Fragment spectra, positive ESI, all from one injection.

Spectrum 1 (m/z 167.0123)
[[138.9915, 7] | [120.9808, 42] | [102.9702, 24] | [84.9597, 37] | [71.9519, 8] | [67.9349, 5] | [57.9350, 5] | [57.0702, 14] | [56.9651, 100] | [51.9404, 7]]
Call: Reads as inorganic or metal-containing ion. Observed at 9.5 min.

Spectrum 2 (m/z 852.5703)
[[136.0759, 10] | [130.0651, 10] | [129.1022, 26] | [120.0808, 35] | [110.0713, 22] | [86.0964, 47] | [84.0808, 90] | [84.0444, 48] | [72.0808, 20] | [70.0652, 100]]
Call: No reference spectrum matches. Formula: undetermined. Small ions: 120.0808 C8H10N+, 86.0964 C5H12N+, 84.0808 C5H10N+, 84.0444 C4H6NO+, 70.0652 C4H8N+. Often a marker: 120.0808 (phenylalanine immonium), 86.0964 (leucine or isoleucine immonium), 84.0808 (lysine or pipecolate immonium); isomers are possible. Observed at 9.5 min.

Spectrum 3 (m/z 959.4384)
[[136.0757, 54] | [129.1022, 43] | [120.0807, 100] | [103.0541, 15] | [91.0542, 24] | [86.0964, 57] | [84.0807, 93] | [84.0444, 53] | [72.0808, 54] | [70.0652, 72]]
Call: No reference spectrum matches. Formula: undetermined. Small ions: 136.0757 C8H10NO+, 120.0807 C8H10N+, 86.0964 C5H12N+, 84.0807 C5H10N+, 70.0652 C4H8N+. Often a marker: 136.0757 (tyrosine immonium), 120.0807 (phenylalanine immonium), 86.0964 (leucine or isoleucine immonium); isomers are possible. Observed at 9.5 min.

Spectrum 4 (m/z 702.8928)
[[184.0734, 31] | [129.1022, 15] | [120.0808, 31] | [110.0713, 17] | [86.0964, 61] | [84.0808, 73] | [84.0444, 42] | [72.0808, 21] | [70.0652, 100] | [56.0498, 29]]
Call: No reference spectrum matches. Formula: undetermined. Small ions: 120.0808 C8H10N+, 86.0964 C5H12N+, 84.0808 C5H10N+, 84.0444 C4H6NO+, 70.0652 C4H8N+. Often a marker: 120.0808 (phenylalanine immonium), 84.0808 (lysine or pipecolate immonium), 84.0444 (glutamate or glutamine fragment); isomers are possible. Observed at 9.5 min.

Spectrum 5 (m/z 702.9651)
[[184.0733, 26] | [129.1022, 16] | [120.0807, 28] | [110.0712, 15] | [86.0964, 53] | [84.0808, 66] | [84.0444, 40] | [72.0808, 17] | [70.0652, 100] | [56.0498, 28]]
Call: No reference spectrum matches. Formula: undetermined. Small ions: 86.0964 C5H12N+, 84.0808 C5H10N+, 84.0444 C4H6NO+, 70.0652 C4H8N+, 56.0498 C3H6N+. Often a marker: 84.0808 (lysine or pipecolate immonium), 84.0444 (glutamate or glutamine fragment), 70.0652 (proline immonium); isomers are possible. Observed at 9.6 min.

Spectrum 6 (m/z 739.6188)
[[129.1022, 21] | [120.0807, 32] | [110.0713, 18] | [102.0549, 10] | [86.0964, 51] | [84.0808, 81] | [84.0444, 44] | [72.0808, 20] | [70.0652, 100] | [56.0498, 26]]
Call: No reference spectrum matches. Ranked ion formulas (unconfirmed): C43H83N2O7+ 0.24. Small ions: 120.0807 C8H10N+, 86.0964 C5H12N+, 84.0808 C5H10N+, 84.0444 C4H6NO+, 70.0652 C4H8N+. Often a marker: 120.0807 (phenylalanine immonium), 86.0964 (leucine or isoleucine immonium), 84.0808 (lysine or pipecolate immonium); isomers are possible. Observed at 9.6 min.

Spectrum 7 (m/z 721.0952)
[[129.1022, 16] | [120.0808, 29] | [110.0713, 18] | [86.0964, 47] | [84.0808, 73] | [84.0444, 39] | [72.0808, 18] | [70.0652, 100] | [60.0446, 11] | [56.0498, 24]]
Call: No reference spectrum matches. Formula: undetermined. Small ions: 120.0808 C8H10N+, 86.0964 C5H12N+, 84.0808 C5H10N+, 84.0444 C4H6NO+, 70.0652 C4H8N+. Often a marker: 120.0808 (phenylalanine immonium), 86.0964 (leucine or isoleucine immonium), 84.0808 (lysine or pipecolate immonium); isomers are possible. Observed at 9.6 min.

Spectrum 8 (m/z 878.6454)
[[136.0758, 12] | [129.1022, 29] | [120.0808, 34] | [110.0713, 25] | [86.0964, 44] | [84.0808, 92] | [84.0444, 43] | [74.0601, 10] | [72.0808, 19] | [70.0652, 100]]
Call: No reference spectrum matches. Formula: undetermined. Small ions: 120.0808 C8H10N+, 86.0964 C5H12N+, 84.0808 C5H10N+, 84.0444 C4H6NO+, 70.0652 C4H8N+. Often a marker: 120.0808 (phenylalanine immonium), 86.0964 (leucine or isoleucine immonium), 84.0808 (lysine or pipecolate immonium); isomers are possible. Observed at 9.6 min.

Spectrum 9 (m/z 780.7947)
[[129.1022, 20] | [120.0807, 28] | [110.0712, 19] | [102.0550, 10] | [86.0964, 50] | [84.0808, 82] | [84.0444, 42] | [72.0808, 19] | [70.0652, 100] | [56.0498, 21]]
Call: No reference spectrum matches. Formula: undetermined. Small ions: 120.0807 C8H10N+, 86.0964 C5H12N+, 84.0808 C5H10N+, 84.0444 C4H6NO+, 70.0652 C4H8N+. Often a marker: 120.0807 (phenylalanine immonium), 84.0808 (lysine or pipecolate immonium), 84.0444 (glutamate or glutamine fragment); isomers are possible. Observed at 9.6 min.

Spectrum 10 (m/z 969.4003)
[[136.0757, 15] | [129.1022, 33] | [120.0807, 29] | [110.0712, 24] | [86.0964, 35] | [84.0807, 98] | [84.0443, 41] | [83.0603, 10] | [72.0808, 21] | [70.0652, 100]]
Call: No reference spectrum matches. Formula: undetermined. Small ions: 129.1022 C6H13N2O+, 86.0964 C5H12N+, 84.0807 C5H10N+, 84.0443 C4H6NO+, 70.0652 C4H8N+. Often a marker: 86.0964 (leucine or isoleucine immonium), 84.0807 (lysine or pipecolate immonium), 84.0443 (glutamate or glutamine fragment); isomers are possible. Observed at 9.6 min.

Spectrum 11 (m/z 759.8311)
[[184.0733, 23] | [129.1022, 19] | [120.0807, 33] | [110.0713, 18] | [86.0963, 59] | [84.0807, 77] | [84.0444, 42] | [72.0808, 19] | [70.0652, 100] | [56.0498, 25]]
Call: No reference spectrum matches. Formula: undetermined. Small ions: 120.0807 C8H10N+, 86.0963 C5H12N+, 84.0807 C5H10N+, 84.0444 C4H6NO+, 70.0652 C4H8N+. Often a marker: 120.0807 (phenylalanine immonium), 84.0807 (lysine or pipecolate immonium), 84.0444 (glutamate or glutamine fragment); isomers are possible. Observed at 9.6 min.

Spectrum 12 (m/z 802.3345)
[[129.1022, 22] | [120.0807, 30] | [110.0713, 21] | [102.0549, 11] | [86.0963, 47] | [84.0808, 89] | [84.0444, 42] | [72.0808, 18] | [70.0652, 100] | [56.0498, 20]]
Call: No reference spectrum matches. Formula: undetermined. Small ions: 120.0807 C8H10N+, 86.0963 C5H12N+, 84.0808 C5H10N+, 84.0444 C4H6NO+, 70.0652 C4H8N+. Often a marker: 120.0807 (phenylalanine immonium), 86.0963 (leucine or isoleucine immonium), 84.0808 (lysine or pipecolate immonium); isomers are possible. Observed at 9.6 min.

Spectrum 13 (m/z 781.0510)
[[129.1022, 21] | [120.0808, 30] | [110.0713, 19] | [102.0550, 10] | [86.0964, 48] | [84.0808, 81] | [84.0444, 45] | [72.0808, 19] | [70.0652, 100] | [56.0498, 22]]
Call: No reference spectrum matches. Formula: undetermined. Small ions: 120.0808 C8H10N+, 86.0964 C5H12N+, 84.0808 C5H10N+, 84.0444 C4H6NO+, 70.0652 C4H8N+. Often a marker: 120.0808 (phenylalanine immonium), 84.0808 (lysine or pipecolate immonium), 84.0444 (glutamate or glutamine fragment); isomers are possible. Observed at 9.6 min.

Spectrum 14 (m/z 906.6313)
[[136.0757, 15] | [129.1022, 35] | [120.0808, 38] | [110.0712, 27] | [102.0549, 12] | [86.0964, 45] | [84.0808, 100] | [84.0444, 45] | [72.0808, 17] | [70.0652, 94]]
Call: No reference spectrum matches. Formula: undetermined. Small ions: 120.0808 C8H10N+, 86.0964 C5H12N+, 84.0808 C5H10N+, 84.0444 C4H6NO+, 70.0652 C4H8N+. Often a marker: 120.0808 (phenylalanine immonium), 86.0964 (leucine or isoleucine immonium), 84.0808 (lysine or pipecolate immonium); isomers are possible. Observed at 9.7 min.

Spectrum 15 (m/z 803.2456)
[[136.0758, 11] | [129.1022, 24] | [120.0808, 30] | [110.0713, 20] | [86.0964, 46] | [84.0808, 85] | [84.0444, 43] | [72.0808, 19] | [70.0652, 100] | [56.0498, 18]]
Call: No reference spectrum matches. Formula: undetermined. Small ions: 120.0808 C8H10N+, 86.0964 C5H12N+, 84.0808 C5H10N+, 84.0444 C4H6NO+, 70.0652 C4H8N+. Often a marker: 120.0808 (phenylalanine immonium), 86.0964 (leucine or isoleucine immonium), 84.0808 (lysine or pipecolate immonium); isomers are possible. Observed at 9.7 min.

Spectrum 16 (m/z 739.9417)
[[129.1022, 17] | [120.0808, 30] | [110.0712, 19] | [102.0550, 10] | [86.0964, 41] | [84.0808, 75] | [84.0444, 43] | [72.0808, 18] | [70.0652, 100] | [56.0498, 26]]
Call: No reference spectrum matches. Formula: undetermined. Small ions: 120.0808 C8H10N+, 86.0964 C5H12N+, 84.0808 C5H10N+, 84.0444 C4H6NO+, 70.0652 C4H8N+. Often a marker: 120.0808 (phenylalanine immonium), 86.0964 (leucine or isoleucine immonium), 84.0808 (lysine or pipecolate immonium); isomers are possible. Observed at 9.7 min.

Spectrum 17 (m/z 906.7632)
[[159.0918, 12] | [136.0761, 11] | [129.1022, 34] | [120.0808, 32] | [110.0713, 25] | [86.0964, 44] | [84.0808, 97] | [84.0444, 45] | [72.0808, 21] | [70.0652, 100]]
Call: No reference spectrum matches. Formula: undetermined. Small ions: 129.1022 C6H13N2O+, 86.0964 C5H12N+, 84.0808 C5H10N+, 84.0444 C4H6NO+, 70.0652 C4H8N+. Often a marker: 86.0964 (leucine or isoleucine immonium), 84.0808 (lysine or pipecolate immonium), 84.0444 (glutamate or glutamine fragment); isomers are possible. Observed at 9.7 min.

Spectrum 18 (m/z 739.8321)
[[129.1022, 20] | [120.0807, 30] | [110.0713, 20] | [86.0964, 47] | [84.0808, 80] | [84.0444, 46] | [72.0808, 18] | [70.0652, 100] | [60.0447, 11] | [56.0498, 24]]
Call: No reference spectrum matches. Formula: undetermined. Small ions: 120.0807 C8H10N+, 86.0964 C5H12N+, 84.0808 C5H10N+, 84.0444 C4H6NO+, 70.0652 C4H8N+. Often a marker: 120.0807 (phenylalanine immonium), 86.0964 (leucine or isoleucine immonium), 84.0808 (lysine or pipecolate immonium); isomers are possible. Observed at 9.7 min.

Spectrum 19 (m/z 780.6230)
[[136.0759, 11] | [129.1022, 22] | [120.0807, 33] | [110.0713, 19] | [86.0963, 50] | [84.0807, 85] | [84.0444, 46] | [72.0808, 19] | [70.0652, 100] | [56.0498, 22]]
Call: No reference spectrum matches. Formula: undetermined. Small ions: 120.0807 C8H10N+, 86.0963 C5H12N+, 84.0807 C5H10N+, 84.0444 C4H6NO+, 70.0652 C4H8N+. Often a marker: 120.0807 (phenylalanine immonium), 86.0963 (leucine or isoleucine immonium), 84.0807 (lysine or pipecolate immonium); isomers are possible. Observed at 9.7 min.

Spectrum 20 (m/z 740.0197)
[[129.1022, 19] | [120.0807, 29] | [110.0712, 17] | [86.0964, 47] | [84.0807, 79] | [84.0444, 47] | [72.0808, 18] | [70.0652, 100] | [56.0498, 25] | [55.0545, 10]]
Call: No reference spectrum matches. Formula: undetermined. Small ions: 120.0807 C8H10N+, 86.0964 C5H12N+, 84.0807 C5H10N+, 84.0444 C4H6NO+, 70.0652 C4H8N+. Often a marker: 120.0807 (phenylalanine immonium), 86.0964 (leucine or isoleucine immonium), 84.0807 (lysine or pipecolate immonium); isomers are possible. Observed at 9.8 min.

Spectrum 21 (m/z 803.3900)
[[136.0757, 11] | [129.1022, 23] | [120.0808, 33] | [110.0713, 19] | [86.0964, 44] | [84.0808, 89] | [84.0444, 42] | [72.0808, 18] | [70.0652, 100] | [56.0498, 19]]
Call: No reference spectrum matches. Formula: undetermined. Small ions: 120.0808 C8H10N+, 86.0964 C5H12N+, 84.0808 C5H10N+, 84.0444 C4H6NO+, 70.0652 C4H8N+. Often a marker: 120.0808 (phenylalanine immonium), 86.0964 (leucine or isoleucine immonium), 84.0808 (lysine or pipecolate immonium); isomers are possible. Observed at 9.8 min.

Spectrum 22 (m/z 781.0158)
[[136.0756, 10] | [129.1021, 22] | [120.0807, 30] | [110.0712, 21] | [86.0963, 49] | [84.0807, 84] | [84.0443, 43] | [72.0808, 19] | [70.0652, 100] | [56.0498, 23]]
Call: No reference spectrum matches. Formula: undetermined. Small ions: 120.0807 C8H10N+, 86.0963 C5H12N+, 84.0807 C5H10N+, 84.0443 C4H6NO+, 70.0652 C4H8N+. Often a marker: 120.0807 (phenylalanine immonium), 84.0807 (lysine or pipecolate immonium), 84.0443 (glutamate or glutamine fragment); isomers are possible. Observed at 9.9 min.

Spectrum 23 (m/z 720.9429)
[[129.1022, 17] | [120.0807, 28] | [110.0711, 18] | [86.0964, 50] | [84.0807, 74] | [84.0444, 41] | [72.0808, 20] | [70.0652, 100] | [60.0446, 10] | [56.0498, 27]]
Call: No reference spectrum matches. Formula: undetermined. Small ions: 120.0807 C8H10N+, 86.0964 C5H12N+, 84.0807 C5H10N+, 84.0444 C4H6NO+, 70.0652 C4H8N+. Often a marker: 120.0807 (phenylalanine immonium), 86.0964 (leucine or isoleucine immonium), 84.0807 (lysine or pipecolate immonium); isomers are possible. Observed at 9.9 min.

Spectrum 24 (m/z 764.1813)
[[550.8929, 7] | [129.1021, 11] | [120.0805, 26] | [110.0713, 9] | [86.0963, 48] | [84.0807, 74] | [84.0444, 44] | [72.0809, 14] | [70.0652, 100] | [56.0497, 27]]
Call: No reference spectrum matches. Formula: undetermined. Small ions: 86.0963 C5H12N+, 84.0807 C5H10N+, 84.0444 C4H6NO+, 70.0652 C4H8N+, 56.0497 C3H6N+. Often a marker: 86.0963 (leucine or isoleucine immonium), 84.0807 (lysine or pipecolate immonium), 84.0444 (glutamate or glutamine fragment); isomers are possible. Observed at 9.9 min.

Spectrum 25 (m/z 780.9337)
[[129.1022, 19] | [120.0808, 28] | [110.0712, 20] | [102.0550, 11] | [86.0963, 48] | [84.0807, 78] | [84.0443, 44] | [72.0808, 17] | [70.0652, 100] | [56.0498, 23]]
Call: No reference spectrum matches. Formula: undetermined. Small ions: 120.0808 C8H10N+, 86.0963 C5H12N+, 84.0807 C5H10N+, 84.0443 C4H6NO+, 70.0652 C4H8N+. Often a marker: 120.0808 (phenylalanine immonium), 84.0807 (lysine or pipecolate immonium), 84.0443 (glutamate or glutamine fragment); isomers are possible. Observed at 9.9 min.

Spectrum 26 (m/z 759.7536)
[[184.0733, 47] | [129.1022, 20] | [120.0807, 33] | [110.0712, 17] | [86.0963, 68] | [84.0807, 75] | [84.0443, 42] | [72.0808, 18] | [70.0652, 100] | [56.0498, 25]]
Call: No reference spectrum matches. Formula: undetermined. Small ions: 120.0807 C8H10N+, 86.0963 C5H12N+, 84.0807 C5H10N+, 84.0443 C4H6NO+, 70.0652 C4H8N+. Often a marker: 120.0807 (phenylalanine immonium), 84.0807 (lysine or pipecolate immonium), 84.0443 (glutamate or glutamine fragment); isomers are possible. Observed at 10.0 min.

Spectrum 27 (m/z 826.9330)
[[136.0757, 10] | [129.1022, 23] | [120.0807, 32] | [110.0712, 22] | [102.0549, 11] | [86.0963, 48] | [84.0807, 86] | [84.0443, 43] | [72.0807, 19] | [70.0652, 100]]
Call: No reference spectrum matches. Formula: undetermined. Small ions: 120.0807 C8H10N+, 86.0963 C5H12N+, 84.0807 C5H10N+, 84.0443 C4H6NO+, 70.0652 C4H8N+. Often a marker: 120.0807 (phenylalanine immonium), 86.0963 (leucine or isoleucine immonium), 84.0807 (lysine or pipecolate immonium); isomers are possible. Observed at 10.0 min.

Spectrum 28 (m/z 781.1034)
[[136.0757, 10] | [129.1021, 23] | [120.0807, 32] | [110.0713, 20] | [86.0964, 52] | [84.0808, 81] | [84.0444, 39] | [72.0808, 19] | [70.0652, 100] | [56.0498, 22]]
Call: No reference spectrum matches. Formula: undetermined. Small ions: 120.0807 C8H10N+, 86.0964 C5H12N+, 84.0808 C5H10N+, 84.0444 C4H6NO+, 70.0652 C4H8N+. Often a marker: 120.0807 (phenylalanine immonium), 84.0808 (lysine or pipecolate immonium), 84.0444 (glutamate or glutamine fragment); isomers are possible. Observed at 10.0 min.

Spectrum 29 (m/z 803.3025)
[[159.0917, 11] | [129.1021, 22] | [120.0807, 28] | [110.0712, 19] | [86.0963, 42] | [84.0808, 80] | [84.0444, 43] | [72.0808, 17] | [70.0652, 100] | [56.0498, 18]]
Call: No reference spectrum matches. Formula: undetermined. Small ions: 120.0807 C8H10N+, 86.0963 C5H12N+, 84.0808 C5H10N+, 84.0444 C4H6NO+, 70.0652 C4H8N+. Often a marker: 120.0807 (phenylalanine immonium), 86.0963 (leucine or isoleucine immonium), 84.0808 (lysine or pipecolate immonium); isomers are possible. Observed at 10.0 min.

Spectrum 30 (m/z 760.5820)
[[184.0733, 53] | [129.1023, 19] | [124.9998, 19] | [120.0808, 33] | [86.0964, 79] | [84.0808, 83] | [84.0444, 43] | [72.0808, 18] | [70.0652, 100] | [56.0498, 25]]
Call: Composition C42H83NO8P+; not identified further. Likely class: Glycerophospholipids. This scan alone may not settle the call. Observed at 10.1 min.

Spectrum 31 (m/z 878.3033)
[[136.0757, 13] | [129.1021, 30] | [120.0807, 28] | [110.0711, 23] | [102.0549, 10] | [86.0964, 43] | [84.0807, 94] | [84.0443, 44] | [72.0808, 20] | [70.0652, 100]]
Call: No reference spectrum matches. Formula: undetermined. Small ions: 129.1021 C6H13N2O+, 86.0964 C5H12N+, 84.0807 C5H10N+, 84.0443 C4H6NO+, 70.0652 C4H8N+. Often a marker: 86.0964 (leucine or isoleucine immonium), 84.0807 (lysine or pipecolate immonium), 84.0443 (glutamate or glutamine fragment); isomers are possible. Observed at 10.1 min.

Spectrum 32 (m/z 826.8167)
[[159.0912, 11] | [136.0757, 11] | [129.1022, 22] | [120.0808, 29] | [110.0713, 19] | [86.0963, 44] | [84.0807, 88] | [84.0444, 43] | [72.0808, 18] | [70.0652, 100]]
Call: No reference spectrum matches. Formula: undetermined. Small ions: 120.0808 C8H10N+, 86.0963 C5H12N+, 84.0807 C5H10N+, 84.0444 C4H6NO+, 70.0652 C4H8N+. Often a marker: 120.0808 (phenylalanine immonium), 86.0963 (leucine or isoleucine immonium), 84.0807 (lysine or pipecolate immonium); isomers are possible. Observed at 10.1 min.

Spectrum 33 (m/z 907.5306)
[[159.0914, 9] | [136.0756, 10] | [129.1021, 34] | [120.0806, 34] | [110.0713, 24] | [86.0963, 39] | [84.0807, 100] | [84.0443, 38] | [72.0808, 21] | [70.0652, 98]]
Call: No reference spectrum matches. Formula: undetermined. Small ions: 120.0806 C8H10N+, 86.0963 C5H12N+, 84.0807 C5H10N+, 84.0443 C4H6NO+, 70.0652 C4H8N+. Often a marker: 120.0806 (phenylalanine immonium), 86.0963 (leucine or isoleucine immonium), 84.0807 (lysine or pipecolate immonium); isomers are possible. Observed at 10.2 min.

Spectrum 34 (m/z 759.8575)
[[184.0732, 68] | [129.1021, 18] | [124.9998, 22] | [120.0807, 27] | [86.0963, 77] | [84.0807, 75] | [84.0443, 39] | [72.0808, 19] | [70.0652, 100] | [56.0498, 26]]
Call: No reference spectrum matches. Formula: undetermined. Small ions: 120.0807 C8H10N+, 86.0963 C5H12N+, 84.0807 C5H10N+, 84.0443 C4H6NO+, 70.0652 C4H8N+. Often a marker: 120.0807 (phenylalanine immonium), 84.0807 (lysine or pipecolate immonium), 84.0443 (glutamate or glutamine fragment); isomers are possible. Observed at 10.3 min.

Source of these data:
Source: Homo sapiens
MS platform: Q Exactive
Clinical group: first episode psychosis
Material: plasma
Dataset: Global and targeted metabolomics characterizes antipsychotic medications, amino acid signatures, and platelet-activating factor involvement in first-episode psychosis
